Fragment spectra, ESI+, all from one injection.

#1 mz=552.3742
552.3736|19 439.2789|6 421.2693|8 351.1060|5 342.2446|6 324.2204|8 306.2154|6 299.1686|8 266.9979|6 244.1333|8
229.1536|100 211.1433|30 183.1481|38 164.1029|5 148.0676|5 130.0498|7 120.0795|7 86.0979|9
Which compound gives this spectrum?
Ion C28H50N5O6+, likely [M+H]+ of C28H49N5O6; structure open. Likely class: Carboxylic acids and derivatives. Eluted at 218 s.
Annotated peaks: 120.0795 C8H10N+; 130.0498 C5H8NO3+; 164.1029 C5H14N3O3+; 183.1481 C10H19N2O+; 211.1433 C11H19N2O2+; 229.1536 C11H21N2O3+; 244.1333 C15H18NO2+; 299.1686 C13H23N4O4+; 306.2154 C17H28N3O2+; 324.2204 C12H30N5O5+; 421.2693 C23H37N2O5+ loss of C5H13N3O; 439.2789 C23H39N2O6+ loss of C5H11N3; 552.3736 C28H50N5O6+ (precursor)
Possible structures for C28H49N5O6 [M+H]+ (probability): CCC(C)C(N)C(=O)N1CCCC1C(=O)NC(C(=O)N1CCCC1C(=O)NC(C(=O)O)C(C)CC)C(C)CC (in silico) 0.21; not listed 0.79

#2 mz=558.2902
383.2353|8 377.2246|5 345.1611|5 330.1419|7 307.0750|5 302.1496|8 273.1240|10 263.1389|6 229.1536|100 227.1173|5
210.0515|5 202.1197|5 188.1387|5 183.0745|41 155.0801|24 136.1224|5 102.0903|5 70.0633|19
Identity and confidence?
Ion C28H40N5O7+, likely [M+H]+ of C28H39N5O7; structure open. This scan alone may not settle the call. Eluted at 226 s.
Annotated peaks: 102.0903 C5H12NO+; 155.0801 C7H11N2O2+; 183.0745 C8H11N2O3+; 188.1387 C8H18N3O2+; 227.1173 C14H15N2O+; 229.1536 C11H21N2O3+; 263.1389 C14H19N2O3+; 330.1419 C17H20N3O4+

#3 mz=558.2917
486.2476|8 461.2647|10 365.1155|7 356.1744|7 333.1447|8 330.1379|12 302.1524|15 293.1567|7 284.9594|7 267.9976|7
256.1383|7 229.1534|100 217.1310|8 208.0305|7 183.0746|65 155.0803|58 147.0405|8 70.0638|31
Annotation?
Ion C28H40N5O7+, likely [M+H]+ of C28H39N5O7; structure open. This scan alone may not settle the call. Eluted at 228 s.
Annotated peaks: 70.0638 C4H8N+; 155.0803 C7H11N2O2+; 183.0746 C8H11N2O3+; 229.1534 C11H21N2O3+; 293.1567 C13H25O7+; 302.1524 C21H20NO+; 330.1379 C12H20N5O6+; 461.2647 C25H37N2O6+ loss of C3H3N3O

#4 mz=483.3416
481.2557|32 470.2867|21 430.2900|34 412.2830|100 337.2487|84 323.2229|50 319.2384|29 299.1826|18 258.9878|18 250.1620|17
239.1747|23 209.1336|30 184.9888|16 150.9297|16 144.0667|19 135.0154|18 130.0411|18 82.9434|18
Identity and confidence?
Likely glycocholic acid, CC(CCC(=O)NCC(=O)O)C1CCC2C3C(O)CC4CC(O)CCC4(C)C3CC(O)C12C or a close isomer (C26H43NO6, [M+NH4]+). Likely class: Steroids and steroid derivatives. Eluted at 278 s.
Annotated peaks: 130.0411 C9H6O+•; 144.0667 C9H8N2+•; 239.1747 C13H23N2O2+; 250.1620 C11H24NO5+; 299.1826 C16H27O5+ loss of C10H20N2O; 412.2830 C26H38NO3+ loss of H9NO3; 430.2900 C26H40NO4+ loss of 2 H2O + NH3
Possible structures for C26H43NO6 [M+NH4]+ (probability): glycocholic acid, CC(CCC(=O)NCC(=O)O)C1CCC2C3C(O)CC4CC(O)CCC4(C)C3CC(O)C12C 0.18; CC(CCC(=O)NCC(=O)O)C1CCC2C3CC(O)C4CC(O)CCC4(C)C3CC(O)C12C 0.11; glycohyocholic acid, CC(CCC(=O)NCC(=O)O)C1CCC2C3C(O)C(O)C4CC(O)CCC4(C)C3CCC12C 0.11; CC(CCC(=O)O)C1CCC2C3C(O)CC4CC(OC(=O)CN)CCC4(C)C3CC(O)C12C 0.09; CC(CCC(=O)NCC(=O)O)C1CCC2C3CC(O)C4C(O)CCCC4(C)C3CC(O)C12C 0.07; not listed 0.44

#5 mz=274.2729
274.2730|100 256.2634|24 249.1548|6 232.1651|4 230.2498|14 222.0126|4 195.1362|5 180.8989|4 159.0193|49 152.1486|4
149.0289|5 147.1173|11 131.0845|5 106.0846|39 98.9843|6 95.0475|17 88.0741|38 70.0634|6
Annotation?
Ion C16H36NO2+, likely [M+H]+ of C16H35NO2; structure open. Eluted at 302 s.

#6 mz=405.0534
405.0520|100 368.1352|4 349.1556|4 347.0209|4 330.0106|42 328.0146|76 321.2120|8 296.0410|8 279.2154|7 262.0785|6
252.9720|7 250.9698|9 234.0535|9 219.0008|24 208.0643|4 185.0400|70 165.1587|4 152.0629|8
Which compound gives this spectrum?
Ion C24H18ClS2+, likely [M]+ of C24H18ClS2; structure open. Eluted at 328 s.
Annotated peaks: 185.0400 C12H9S+; 219.0008 C12H8ClS+ loss of C12H10S; 296.0410 C18H13ClS+•; 328.0146 C18H13ClS2+•; 405.0520 C24H18ClS2+ (precursor)
Possible structures for C24H18ClS2 [M]+ (probability): Clc1ccc(Sc2ccc([S+](c3ccccc3)c3ccccc3)cc2)cc1 (in silico) 0.18; (4-chlorophenyl)-phenyl-(4-phenylsulfanylphenyl)sulfanium, Clc1ccc([S+](c2ccccc2)c2ccc(Sc3ccccc3)cc2)cc1 0.08; not listed 0.74

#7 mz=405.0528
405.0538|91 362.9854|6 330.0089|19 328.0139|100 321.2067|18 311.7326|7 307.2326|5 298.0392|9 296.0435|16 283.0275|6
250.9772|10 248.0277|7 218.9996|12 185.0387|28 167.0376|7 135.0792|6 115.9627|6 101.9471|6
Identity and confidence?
Ion C24H18ClS2+, likely [M]+ of C24H18ClS2; structure open. Eluted at 330 s.
Annotated peaks: 328.0139 C18H13ClS2+•; 405.0538 C24H18ClS2+ (precursor)
Possible structures for C24H18ClS2 [M]+ (probability): Clc1ccc(Sc2ccc([S+](c3ccccc3)c3ccccc3)cc2)cc1 (in silico) 0.18; (4-chlorophenyl)-phenyl-(4-phenylsulfanylphenyl)sulfanium, Clc1ccc([S+](c2ccccc2)c2ccc(Sc3ccccc3)cc2)cc1 0.08; not listed 0.74

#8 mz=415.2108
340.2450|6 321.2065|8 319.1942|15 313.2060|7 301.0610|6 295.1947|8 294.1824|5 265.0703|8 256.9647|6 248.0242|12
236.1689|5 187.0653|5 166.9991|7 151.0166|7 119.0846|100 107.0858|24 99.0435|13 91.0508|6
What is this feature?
Tentative composition C24H31O6+. Eluted at 355 s.
Annotated peaks: 99.0435 C5H7O2+; 107.0858 C8H11+; 119.0846 C9H11+; 265.0703 C13H13O6+ loss of C11H18
Possible structures (probability): Schizandrin, COc1cc2c(c(OC)c1OC)-c1c(cc(OC)c(OC)c1OC)CC(C)(O)C(C)C2 as [M+H-H2O]+ 0.25; Dimethyldibenzylidene sorbitol, Cc1ccc(C2OC3COC(c4ccc(C)c(C)c4)OC3C(C(O)CO)O2)cc1C as [M+H]+ 0.11; not listed 0.64

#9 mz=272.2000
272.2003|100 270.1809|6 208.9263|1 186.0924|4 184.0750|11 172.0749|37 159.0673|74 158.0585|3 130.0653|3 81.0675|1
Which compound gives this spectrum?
[M+H]+ of C18H25NO; best candidate, uncertain: 2-Nonylquinolin-4(1h)-One, CCCCCCCCCc1cc(=O)c2ccccc2[nH]1. Likely class: Quinolines and derivatives. Eluted at 363 s.
Annotated peaks: 130.0653 C9H8N+ loss of C9H18O; 158.0585 C10H8NO+ loss of C8H18; 159.0673 C10H9NO+•; 172.0749 C11H10NO+ loss of C7H16; 272.2003 C18H26NO+ (precursor)
Possible structures for C18H25NO [M+H]+ (probability): 2-Nonylquinolin-4(1h)-One, CCCCCCCCCc1cc(=O)c2ccccc2[nH]1 0.63; 3-methyl-2-octyl-1H-quinolin-4-one, CCCCCCCCc1[nH]c2ccccc2c(=O)c1C 0.04; not listed 0.33

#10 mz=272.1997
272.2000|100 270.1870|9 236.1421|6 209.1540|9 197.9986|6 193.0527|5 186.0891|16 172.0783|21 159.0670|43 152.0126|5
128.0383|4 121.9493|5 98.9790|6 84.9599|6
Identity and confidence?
Ion C18H26NO+, likely [M+H]+ of C18H25NO; structure open. Eluted at 365 s.

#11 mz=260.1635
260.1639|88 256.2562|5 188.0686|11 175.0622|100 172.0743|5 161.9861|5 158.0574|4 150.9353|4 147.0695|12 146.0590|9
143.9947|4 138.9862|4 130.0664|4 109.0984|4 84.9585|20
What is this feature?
[M+H]+ of C16H21NO2; best candidate, uncertain: 2-heptyl-3-hydroxy-4(1H)-Quinolone, CCCCCCCc1nc2ccccc2c(O)c1O. Likely class: Quinolines and derivatives. This scan alone may not settle the call. Eluted at 375 s.
Annotated peaks: 146.0590 C9H8NO+ loss of C7H14O; 172.0743 C11H10NO+ loss of C5H12O; 175.0622 C10H9NO2+•; 188.0686 C11H10NO2+ loss of C5H12; 260.1639 C16H22NO2+ (precursor)
Possible structures for C16H21NO2 [M+H]+ (probability): 2-heptyl-3-hydroxy-4(1H)-Quinolone, CCCCCCCc1nc2ccccc2c(O)c1O 0.60; 2-heptan-2-yl-3-hydroxy-1H-quinolin-4-one, CCCCCC(C)c1[nH]c2ccccc2c(=O)c1O 0.04; not listed 0.36

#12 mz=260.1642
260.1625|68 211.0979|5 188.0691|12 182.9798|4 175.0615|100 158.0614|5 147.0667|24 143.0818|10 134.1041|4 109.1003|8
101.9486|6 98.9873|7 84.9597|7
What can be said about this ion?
[M+H]+ of C16H21NO2; best candidate, uncertain: 2-heptyl-3-hydroxy-4(1H)-Quinolone, CCCCCCCc1nc2ccccc2c(O)c1O. Likely class: Quinolines and derivatives. Eluted at 379 s.
Annotated peaks: 109.1003 C8H13+ loss of C8H9NO2; 147.0667 C9H9NO+•; 175.0615 C10H9NO2+•; 188.0691 C11H10NO2+ loss of C5H12; 260.1625 C16H22NO2+ (precursor)
Possible structures for C16H21NO2 [M+H]+ (probability): 2-heptyl-3-hydroxy-4(1H)-Quinolone, CCCCCCCc1nc2ccccc2c(O)c1O 0.62; 2-heptan-2-yl-3-hydroxy-1H-quinolin-4-one, CCCCCC(C)c1[nH]c2ccccc2c(=O)c1O 0.05; not listed 0.33

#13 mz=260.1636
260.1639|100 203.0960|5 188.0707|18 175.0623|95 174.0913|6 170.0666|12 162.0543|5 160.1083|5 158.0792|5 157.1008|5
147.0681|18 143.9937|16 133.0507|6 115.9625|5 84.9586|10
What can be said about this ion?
[M+H]+ of C16H21NO2; best candidate, uncertain: 2-heptyl-3-hydroxy-4(1H)-Quinolone, CCCCCCCc1nc2ccccc2c(O)c1O. Likely class: Quinolines and derivatives. Eluted at 386 s.
Annotated peaks: 147.0681 C9H9NO+•; 157.1008 C12H13+ loss of C4H9NO2; 162.0543 C9H8NO2+ loss of C7H14; 174.0913 C11H12NO+ loss of C5H10O; 175.0623 C10H9NO2+•; 188.0707 C11H10NO2+ loss of C5H12; 260.1639 C16H22NO2+ (precursor)
Possible structures for C16H21NO2 [M+H]+ (probability): 2-heptyl-3-hydroxy-4(1H)-Quinolone, CCCCCCCc1nc2ccccc2c(O)c1O 0.53; 4-heptyl-3-hydroxy-1H-quinolin-2-one, CCCCCCCc1c(O)c(=O)[nH]c2ccccc12 0.04; not listed 0.43

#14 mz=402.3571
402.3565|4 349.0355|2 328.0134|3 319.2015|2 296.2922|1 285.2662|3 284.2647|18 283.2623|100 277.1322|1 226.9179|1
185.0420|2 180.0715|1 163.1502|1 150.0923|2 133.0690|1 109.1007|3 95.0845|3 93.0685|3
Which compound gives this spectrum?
[M]+ of C23H48NO4; a weak lead is 2-hexadecanoyloxyethyl-bis(2-hydroxyethyl)-methylazanium, CCCCCCCCCCCCCCCC(=O)OCC[N+](C)(CCO)CCO or something close to it. Eluted at 400 s.
Annotated peaks: 283.2623 C18H35O2+ loss of C5H13NO2; 402.3565 C23H48NO4+ (precursor)
Possible structures (probability): 2-hexadecanoyloxyethyl-bis(2-hydroxyethyl)-methylazanium, CCCCCCCCCCCCCCCC(=O)OCC[N+](C)(CCO)CCO as [M]+ 0.68; 2-[2-[2-(methylamino)ethoxy]ethoxy]ethyl hexadecanoate, CCCCCCCCCCCCCCCC(=O)OCCOCCOCCNC as [M+H]+ 0.05; not listed 0.27

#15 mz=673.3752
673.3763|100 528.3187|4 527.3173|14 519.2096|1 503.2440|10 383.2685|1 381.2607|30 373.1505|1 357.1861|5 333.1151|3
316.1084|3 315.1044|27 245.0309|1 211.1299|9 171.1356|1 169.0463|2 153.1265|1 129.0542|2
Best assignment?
[M+Na]+ of C32H58O13; a weak lead is Rha-Rha-C10-C10, CCCCCCCC(CC(=O)O)OC(=O)CC(CCCCCCC)OC1OC(C)C(O)C(O)C1OC1OC(C)C(O)C(O)C1O or something close to it. Likely class: Fatty Acyls. Eluted at 403 s.
Annotated peaks: 129.0542 C6H9O3+; 169.0463 C6H10NaO4+; 211.1299 C10H20NaO3+; 357.1861 C16H30NaO7+; 527.3173 C26H48NaO9+ loss of C6H10O4; 673.3763 C32H58NaO13+ (precursor)
Possible structures for C32H58O13 [M+Na]+ (probability): Rha-Rha-C10-C10, CCCCCCCC(CC(=O)O)OC(=O)CC(CCCCCCC)OC1OC(C)C(O)C(O)C1OC1OC(C)C(O)C(O)C1O 0.66; CCCCCCCC(CC(=O)O)OC(=O)CC(CCCCCCC)OC1OC(C)C(O)C(OC2OC(C)C(O)C(O)C2O)C1O 0.06; CCCCCCCC(CC(=O)O)OC(=O)CC(CCCCCCC)OC1(OC2OC(C)C(O)C(O)C2O)COC(C)C(O)C1O 0.05; CCCCCC(C)C(CC(=O)O)OC(=O)CC(OC1OC(C)C(O)C(O)C1OC1OC(C)C(O)C(O)C1O)C(C)CCCCC 0.04; not listed 0.19

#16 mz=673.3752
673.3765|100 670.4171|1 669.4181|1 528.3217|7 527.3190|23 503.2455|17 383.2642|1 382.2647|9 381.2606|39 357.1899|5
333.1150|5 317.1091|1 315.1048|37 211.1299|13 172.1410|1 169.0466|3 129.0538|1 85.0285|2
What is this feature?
[M+Na]+ of C32H58O13; a weak lead is Rha-Rha-C10-C10, CCCCCCCC(CC(=O)O)OC(=O)CC(CCCCCCC)OC1OC(C)C(O)C(O)C1OC1OC(C)C(O)C(O)C1O or something close to it. Likely class: Fatty Acyls. Eluted at 405 s.
Annotated peaks: 85.0285 C4H5O2+; 169.0466 C6H10NaO4+; 211.1299 C10H20NaO3+; 357.1899 C18H29O7+; 673.3765 C32H58NaO13+ (precursor)
Possible structures for C32H58O13 [M+Na]+ (probability): Rha-Rha-C10-C10, CCCCCCCC(CC(=O)O)OC(=O)CC(CCCCCCC)OC1OC(C)C(O)C(O)C1OC1OC(C)C(O)C(O)C1O 0.67; CCCCCCCC(CC(=O)O)OC(=O)CC(CCCCCCC)OC1OC(C)C(O)C(OC2OC(C)C(O)C(O)C2O)C1O 0.06; CCCCCCCC(CC(=O)O)OC(=O)CC(CCCCCCC)OC1(OC2OC(C)C(O)C(O)C2O)COC(C)C(O)C1O 0.05; CCCCCC(C)C(CC(=O)O)OC(=O)CC(OC1OC(C)C(O)C(O)C1OC1OC(C)C(O)C(O)C1O)C(C)CCCCC 0.04; not listed 0.18

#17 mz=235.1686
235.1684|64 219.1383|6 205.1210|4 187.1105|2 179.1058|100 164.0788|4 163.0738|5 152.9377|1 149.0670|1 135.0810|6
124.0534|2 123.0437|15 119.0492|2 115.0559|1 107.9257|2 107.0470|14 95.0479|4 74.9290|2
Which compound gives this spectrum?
[M+H]+ of C15H22O2, probably 3,5-Ditert-butyl-4-hydroxybenzaldehyde, CC(C)(C)c1cc(C=O)cc(C(C)(C)C)c1O. Eluted at 405 s.
Annotated peaks: 123.0437 C7H7O2+ loss of C8H16; 163.0738 C10H11O2+ loss of C5H12; 179.1058 C11H15O2+ (*c1cc(C=O)cc(C(C)(C)C)c1O); 235.1684 C15H23O2+ (precursor)
Possible structures for C15H22O2 [M+H]+ (probability): 3,5-Ditert-butyl-4-hydroxybenzaldehyde, CC(C)(C)c1cc(C=O)cc(C(C)(C)C)c1O 0.86; 3,5-Di-tert-butylsalicylaldehyde, CC(C)(C)c1cc(C=O)c(O)c(C(C)(C)C)c1 0.05; not listed 0.09

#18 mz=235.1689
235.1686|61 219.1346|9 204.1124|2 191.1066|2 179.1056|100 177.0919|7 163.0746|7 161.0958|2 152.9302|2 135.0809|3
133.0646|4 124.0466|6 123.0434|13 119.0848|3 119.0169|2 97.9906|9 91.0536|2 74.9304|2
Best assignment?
[M+H]+ of C15H22O2, probably 3,5-Ditert-butyl-4-hydroxybenzaldehyde, CC(C)(C)c1cc(C=O)cc(C(C)(C)C)c1O. Eluted at 408 s.
Annotated peaks: 123.0434 C7H7O2+ loss of C8H16; 163.0746 C10H11O2+ loss of C5H12; 179.1056 C11H15O2+ (*c1cc(C=O)cc(C(C)(C)C)c1O); 235.1686 C15H23O2+ (precursor)
Possible structures for C15H22O2 [M+H]+ (probability): 3,5-Ditert-butyl-4-hydroxybenzaldehyde, CC(C)(C)c1cc(C=O)cc(C(C)(C)C)c1O 0.86; 3,5-Di-tert-butylsalicylaldehyde, CC(C)(C)c1cc(C=O)c(O)c(C(C)(C)C)c1 0.05; not listed 0.09

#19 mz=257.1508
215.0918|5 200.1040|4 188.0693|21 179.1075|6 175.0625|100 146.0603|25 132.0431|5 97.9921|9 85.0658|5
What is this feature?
Composition C15H22NaO2+; not identified further. This ion alone may not settle the call. Much of the strong signal is not assigned to this ion. Eluted at 408 s.

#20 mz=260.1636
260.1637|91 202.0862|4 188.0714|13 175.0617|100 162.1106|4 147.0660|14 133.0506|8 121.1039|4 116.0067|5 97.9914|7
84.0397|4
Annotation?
[M+H]+ of C16H21NO2; best candidate, uncertain: 2-heptyl-3-hydroxy-4(1H)-Quinolone, CCCCCCCc1nc2ccccc2c(O)c1O. Likely class: Quinolines and derivatives. Eluted at 410 s.
Annotated peaks: 147.0660 C9H9NO+•; 175.0617 C10H9NO2+•; 202.0862 C12H12NO2+ loss of C4H10; 260.1637 C16H22NO2+ (precursor)
Possible structures for C16H21NO2 [M+H]+ (probability): 2-heptyl-3-hydroxy-4(1H)-Quinolone, CCCCCCCc1nc2ccccc2c(O)c1O 0.63; 2-heptan-2-yl-3-hydroxy-1H-quinolin-4-one, CCCCCC(C)c1[nH]c2ccccc2c(=O)c1O 0.05; not listed 0.32

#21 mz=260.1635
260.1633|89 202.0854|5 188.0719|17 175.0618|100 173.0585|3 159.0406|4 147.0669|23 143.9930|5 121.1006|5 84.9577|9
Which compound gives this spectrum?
[M+H]+ of C16H21NO2; best candidate, uncertain: 2-heptyl-3-hydroxy-4(1H)-Quinolone, CCCCCCCc1nc2ccccc2c(O)c1O. Likely class: Quinolines and derivatives. Eluted at 412 s.
Annotated peaks: 121.1006 C9H13+ loss of C7H9NO2; 147.0669 C9H9NO+•; 175.0618 C10H9NO2+•; 202.0854 C12H12NO2+ loss of C4H10; 260.1633 C16H22NO2+ (precursor)
Possible structures for C16H21NO2 [M+H]+ (probability): 2-heptyl-3-hydroxy-4(1H)-Quinolone, CCCCCCCc1nc2ccccc2c(O)c1O 0.63; 2-heptan-2-yl-3-hydroxy-1H-quinolin-4-one, CCCCCC(C)c1[nH]c2ccccc2c(=O)c1O 0.05; not listed 0.32

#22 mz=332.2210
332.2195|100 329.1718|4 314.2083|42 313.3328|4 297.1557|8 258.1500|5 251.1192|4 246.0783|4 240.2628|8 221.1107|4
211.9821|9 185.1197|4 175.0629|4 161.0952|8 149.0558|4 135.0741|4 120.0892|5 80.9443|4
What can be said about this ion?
Tentative composition C20H30NO3+. Eluted at 420 s.

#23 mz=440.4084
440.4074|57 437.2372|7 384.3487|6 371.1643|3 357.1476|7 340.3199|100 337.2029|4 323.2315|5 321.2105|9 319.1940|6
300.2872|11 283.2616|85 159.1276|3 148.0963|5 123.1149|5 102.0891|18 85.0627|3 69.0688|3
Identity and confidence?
Ion C27H54NO3+, likely [M+H]+ of C27H53NO3; structure open. This scan alone may not settle the call. Eluted at 423 s.
Annotated peaks: 148.0963 C6H14NO3+; 283.2616 C18H35O2+ loss of C9H19NO; 300.2872 C18H38NO2+ loss of C9H16O; 340.3199 C21H42NO2+ loss of C6H12O; 440.4074 C27H54NO3+ (precursor)
Possible structures for C27H53NO3 [M+H]+ (probability): CCCCCCCCCCCCCCCC(=O)OCCN1C(C)(C)CC(O)CC1(C)C (in silico) 0.18; not listed 0.82

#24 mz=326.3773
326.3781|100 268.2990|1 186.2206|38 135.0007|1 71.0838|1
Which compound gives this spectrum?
[M]+ of C22H48N; a weak lead is Didecyl-dimethylammonium, CCCCCCCCCC[N+](C)(C)CCCCCCCCCC or something close to it. Eluted at 433 s.
Annotated peaks: 186.2206 C12H28N+ loss of C10H20; 326.3781 C22H48N+ (precursor)
Possible structures (probability): Didecyl-dimethylammonium, CCCCCCCCCC[N+](C)(C)CCCCCCCCCC as [M]+ 0.58; N,N-dimethylicosan-1-amine, CCCCCCCCCCCCCCCCCCCCN(C)C as [M+H]+ 0.07; not listed 0.35

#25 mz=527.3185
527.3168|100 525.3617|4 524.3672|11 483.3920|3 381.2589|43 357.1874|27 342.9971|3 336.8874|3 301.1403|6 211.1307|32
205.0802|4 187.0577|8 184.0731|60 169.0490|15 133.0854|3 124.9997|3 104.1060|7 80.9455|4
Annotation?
Precursor loses C6H10O4 to 381.2589. By mass alone: 104.1060 C5H14NO+. Formula: undetermined. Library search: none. Eluted at 440 s.

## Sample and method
MS platform: impact
Preparation in this study: Cultures extracted with 1:1 ethyl acetate/methanol, dried, resuspended in methanol with glycocholic acid, diluted 10-fold. Bruker Maxis II qTOF, Agilent UPLC, Kinetex C18, 9 min water-acetonitrile gradient with 0.1% formic acid, positive mode data-dependent MS/MS.
Sample: time: 72 h; run type: medium control; medium: SCFM1
Title: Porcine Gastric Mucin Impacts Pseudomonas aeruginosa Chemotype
